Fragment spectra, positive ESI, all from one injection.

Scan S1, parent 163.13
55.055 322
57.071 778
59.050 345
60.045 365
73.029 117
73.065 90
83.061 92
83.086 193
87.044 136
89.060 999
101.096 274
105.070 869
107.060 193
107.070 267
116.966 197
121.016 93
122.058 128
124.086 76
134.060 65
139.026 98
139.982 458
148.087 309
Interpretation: Fragments with one fitting formula: 89.060 C4H9O2+. Possible markers: 89.060 (polyethylene glycol unit). Retention 11.1 min.

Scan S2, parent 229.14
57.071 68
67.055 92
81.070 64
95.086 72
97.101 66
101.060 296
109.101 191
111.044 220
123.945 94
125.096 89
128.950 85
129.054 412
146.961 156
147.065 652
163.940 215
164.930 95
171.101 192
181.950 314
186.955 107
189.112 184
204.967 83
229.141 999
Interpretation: Fragments with one fitting formula: 57.071 C4H9+. Retention 11.1 min.

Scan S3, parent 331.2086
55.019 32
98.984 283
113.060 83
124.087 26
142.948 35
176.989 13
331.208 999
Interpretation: Fragments with one fitting formula: 113.060 C6H9O2+, 55.019 C3H3O+. Retention 11.1 min.

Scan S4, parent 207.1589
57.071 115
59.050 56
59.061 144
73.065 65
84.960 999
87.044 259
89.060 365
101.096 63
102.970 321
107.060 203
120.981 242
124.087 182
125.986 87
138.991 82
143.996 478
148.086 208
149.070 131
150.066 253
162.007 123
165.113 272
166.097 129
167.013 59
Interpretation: Fragments with one fitting formula: 124.087 C6H10N3+, 107.060 C6H7N2+, 101.096 C6H13O+, 89.060 C4H9O2+, 73.065 C4H9O+, 59.061 C2H7N2+, 59.050 C3H7O+, 57.071 C4H9+. Possible markers: 89.060 (polyethylene glycol unit). Retention 11.2 min.

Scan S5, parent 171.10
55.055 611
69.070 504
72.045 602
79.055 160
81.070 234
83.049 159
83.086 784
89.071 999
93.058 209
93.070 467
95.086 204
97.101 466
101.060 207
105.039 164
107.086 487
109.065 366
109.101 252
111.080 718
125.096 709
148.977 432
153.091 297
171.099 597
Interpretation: Fragments with one fitting formula: 111.080 C7H11O+, 109.101 C8H13+, 109.065 C7H9O+, 107.086 C8H11+, 101.060 C5H9O2+, 97.101 C7H13+, 95.086 C7H11+, 93.070 C7H9+, 83.086 C6H11+, 83.049 C5H7O+, 79.055 C6H7+. Retention 11.2 min.

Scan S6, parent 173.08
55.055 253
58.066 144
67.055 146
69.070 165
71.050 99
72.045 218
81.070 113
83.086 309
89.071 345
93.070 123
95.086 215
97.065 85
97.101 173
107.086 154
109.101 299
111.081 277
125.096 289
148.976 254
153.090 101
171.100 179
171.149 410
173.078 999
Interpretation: Fragments with one fitting formula: 125.096 C8H13O+, 111.081 C7H11O+, 107.086 C8H11+, 97.101 C7H13+, 97.065 C6H9O+, 95.086 C7H11+, 93.070 C7H9+, 83.086 C6H11+, 81.070 C6H9+, 71.050 C4H7O+, 69.070 C5H9+, 67.055 C5H7+, 55.055 C4H7+. Retention 11.2 min.

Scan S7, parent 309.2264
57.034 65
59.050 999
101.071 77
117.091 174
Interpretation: Fragments with one fitting formula: 117.091 C6H13O2+, 101.071 C4H9N2O+, 59.050 C3H7O+, 57.034 C3H5O+. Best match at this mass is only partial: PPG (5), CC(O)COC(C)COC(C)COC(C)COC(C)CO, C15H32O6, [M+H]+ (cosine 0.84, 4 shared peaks). Retention 11.2 min.

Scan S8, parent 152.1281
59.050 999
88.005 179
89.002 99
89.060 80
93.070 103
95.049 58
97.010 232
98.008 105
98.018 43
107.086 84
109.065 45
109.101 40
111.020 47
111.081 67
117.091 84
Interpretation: Unknown. Retention 11.2 min.

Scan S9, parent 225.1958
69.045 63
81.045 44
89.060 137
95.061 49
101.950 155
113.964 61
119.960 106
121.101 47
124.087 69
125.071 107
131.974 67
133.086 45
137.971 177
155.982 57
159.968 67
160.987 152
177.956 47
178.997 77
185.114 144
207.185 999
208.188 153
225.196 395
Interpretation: Fragments with one fitting formula: 69.045 C3H5N2+. Retention 11.2 min.

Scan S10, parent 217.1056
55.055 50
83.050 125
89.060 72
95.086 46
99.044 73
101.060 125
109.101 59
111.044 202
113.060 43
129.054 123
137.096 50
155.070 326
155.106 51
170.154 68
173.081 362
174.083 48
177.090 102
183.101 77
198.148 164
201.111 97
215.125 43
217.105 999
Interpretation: Fragments with one fitting formula: 113.060 C6H9O2+, 111.044 C6H7O2+, 109.101 C8H13+, 101.060 C5H9O2+, 99.044 C5H7O2+, 95.086 C7H11+, 89.060 C4H9O2+, 83.050 C5H7O+, 55.055 C4H7+. Possible markers: 89.060 (polyethylene glycol unit). Retention 11.2 min.

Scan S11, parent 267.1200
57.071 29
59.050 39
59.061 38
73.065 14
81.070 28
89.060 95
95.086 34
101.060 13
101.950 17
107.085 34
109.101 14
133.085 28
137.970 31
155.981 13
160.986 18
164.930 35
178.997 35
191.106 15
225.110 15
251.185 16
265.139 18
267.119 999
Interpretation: Fragments with one fitting formula: 109.101 C8H13+, 107.085 C8H11+, 101.060 C5H9O2+, 95.086 C7H11+, 89.060 C4H9O2+, 81.070 C6H9+, 73.065 C4H9O+, 59.061 C2H7N2+, 59.050 C3H7O+, 57.071 C4H9+. Possible markers: 89.060 (polyethylene glycol unit). Retention 11.2 min.

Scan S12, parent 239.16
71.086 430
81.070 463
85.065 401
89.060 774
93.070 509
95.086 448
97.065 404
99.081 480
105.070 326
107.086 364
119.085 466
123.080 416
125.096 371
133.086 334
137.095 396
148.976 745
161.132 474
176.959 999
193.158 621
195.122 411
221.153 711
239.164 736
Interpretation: Fragments with one fitting formula: 99.081 C6H11O+, 89.060 C4H9O2+, 71.086 C5H11+. Possible markers: 89.060 (polyethylene glycol unit). Retention 11.2 min.

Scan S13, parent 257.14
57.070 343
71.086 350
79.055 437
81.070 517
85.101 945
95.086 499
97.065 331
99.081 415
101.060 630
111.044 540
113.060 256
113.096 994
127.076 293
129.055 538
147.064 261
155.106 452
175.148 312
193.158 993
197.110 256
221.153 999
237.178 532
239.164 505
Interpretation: Fragments with one fitting formula: 127.076 C7H11O2+, 113.096 C7H13O+, 113.060 C6H9O2+, 111.044 C6H7O2+, 101.060 C5H9O2+, 99.081 C6H11O+, 97.065 C6H9O+, 95.086 C7H11+, 85.101 C6H13+, 81.070 C6H9+, 79.055 C6H7+, 71.086 C5H11+, 57.070 C4H9+. Retention 11.2 min.

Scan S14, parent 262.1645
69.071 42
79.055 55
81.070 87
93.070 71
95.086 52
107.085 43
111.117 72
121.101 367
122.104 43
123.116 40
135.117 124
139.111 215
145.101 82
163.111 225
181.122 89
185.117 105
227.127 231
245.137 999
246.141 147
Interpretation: Fragments with one fitting formula: 111.117 C8H15+, 95.086 C7H11+, 93.070 C7H9+, 81.070 C6H9+, 79.055 C6H7+. Retention 11.3 min.

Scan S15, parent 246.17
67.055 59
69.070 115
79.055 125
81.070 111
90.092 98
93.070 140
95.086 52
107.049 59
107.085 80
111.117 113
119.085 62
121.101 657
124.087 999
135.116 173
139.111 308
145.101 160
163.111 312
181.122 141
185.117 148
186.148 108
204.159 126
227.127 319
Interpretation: Fragments with one fitting formula: 124.087 C6H10N3+, 111.117 C8H15+, 95.086 C7H11+, 90.092 C4H12NO+, 81.070 C6H9+, 69.070 C5H9+, 67.055 C5H7+. Retention 11.3 min.

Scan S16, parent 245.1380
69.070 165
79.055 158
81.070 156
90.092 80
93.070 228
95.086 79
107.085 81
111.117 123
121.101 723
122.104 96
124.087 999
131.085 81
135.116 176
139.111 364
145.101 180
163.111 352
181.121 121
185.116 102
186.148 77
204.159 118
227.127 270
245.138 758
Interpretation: Fragments with one fitting formula: 124.087 C6H10N3+, 121.101 C9H13+, 111.117 C8H15+, 107.085 C8H11+, 95.086 C7H11+, 93.070 C7H9+, 90.092 C4H12NO+, 81.070 C6H9+, 79.055 C6H7+, 69.070 C5H9+. Retention 11.3 min.

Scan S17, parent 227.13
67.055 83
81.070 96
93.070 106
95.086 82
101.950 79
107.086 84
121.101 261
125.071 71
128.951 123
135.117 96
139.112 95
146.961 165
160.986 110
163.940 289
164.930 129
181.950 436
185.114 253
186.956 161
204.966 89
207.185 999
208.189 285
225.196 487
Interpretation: Fragments with one fitting formula: 135.117 C10H15+, 121.101 C9H13+, 107.086 C8H11+, 95.086 C7H11+, 93.070 C7H9+, 81.070 C6H9+, 67.055 C5H7+. Retention 11.3 min.

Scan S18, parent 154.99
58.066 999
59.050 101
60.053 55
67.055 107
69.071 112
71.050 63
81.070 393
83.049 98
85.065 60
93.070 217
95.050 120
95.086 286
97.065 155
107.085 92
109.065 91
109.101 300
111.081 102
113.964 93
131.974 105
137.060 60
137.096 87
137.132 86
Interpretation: Not annotated. Retention 11.3 min.

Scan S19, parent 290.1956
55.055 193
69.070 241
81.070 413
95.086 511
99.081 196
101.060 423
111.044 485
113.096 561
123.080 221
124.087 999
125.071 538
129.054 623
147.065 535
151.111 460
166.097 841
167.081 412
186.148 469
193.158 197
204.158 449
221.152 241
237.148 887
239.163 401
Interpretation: Fragments with one fitting formula: 166.097 C8H12N3O+, 124.087 C6H10N3+, 113.096 C7H13O+, 101.060 C5H9O2+, 99.081 C6H11O+, 95.086 C7H11+, 81.070 C6H9+, 69.070 C5H9+, 55.055 C4H7+. Retention 11.3 min.

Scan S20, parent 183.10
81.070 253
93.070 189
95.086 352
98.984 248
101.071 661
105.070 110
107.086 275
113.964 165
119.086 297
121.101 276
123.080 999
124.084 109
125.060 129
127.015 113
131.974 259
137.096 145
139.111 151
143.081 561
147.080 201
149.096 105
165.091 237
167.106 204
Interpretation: Fragments with one fitting formula: 143.081 C6H11N2O2+, 121.101 C9H13+, 119.086 C9H11+, 107.086 C8H11+, 105.070 C8H9+, 95.086 C7H11+, 93.070 C7H9+. Retention 11.3 min.

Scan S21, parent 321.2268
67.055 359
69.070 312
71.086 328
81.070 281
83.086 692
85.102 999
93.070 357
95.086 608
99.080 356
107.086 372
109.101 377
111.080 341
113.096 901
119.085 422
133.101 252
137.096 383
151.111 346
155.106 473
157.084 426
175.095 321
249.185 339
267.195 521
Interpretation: Fragments with one fitting formula: 119.085 C9H11+, 113.096 C7H13O+, 109.101 C8H13+, 107.086 C8H11+, 99.080 C6H11O+, 95.086 C7H11+, 93.070 C7H9+, 85.102 C6H13+, 83.086 C6H11+, 81.070 C6H9+, 71.086 C5H11+, 69.070 C5H9+, 67.055 C5H7+. Retention 11.3 min.

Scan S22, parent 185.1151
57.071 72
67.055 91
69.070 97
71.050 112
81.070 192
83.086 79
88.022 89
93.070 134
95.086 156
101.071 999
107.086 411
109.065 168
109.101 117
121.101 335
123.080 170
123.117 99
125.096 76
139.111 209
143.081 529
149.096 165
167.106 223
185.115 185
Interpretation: Fragments with one fitting formula: 121.101 C9H13+, 109.065 C7H9O+, 57.071 C4H9+. Retention 11.3 min.

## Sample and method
Sample origin: Streptomyces griseoflavus
Acquired on: Q Exactive
Preparation in this study: LC-purified hormaomycin analysed on a Q Exactive mass spectrometer.
Run details: material: hormaomycin (LC purified); strain: W384; run type: standard; method: Q Exactive
Dataset: hormaomycin (Streptomyces griseoflavus W384)
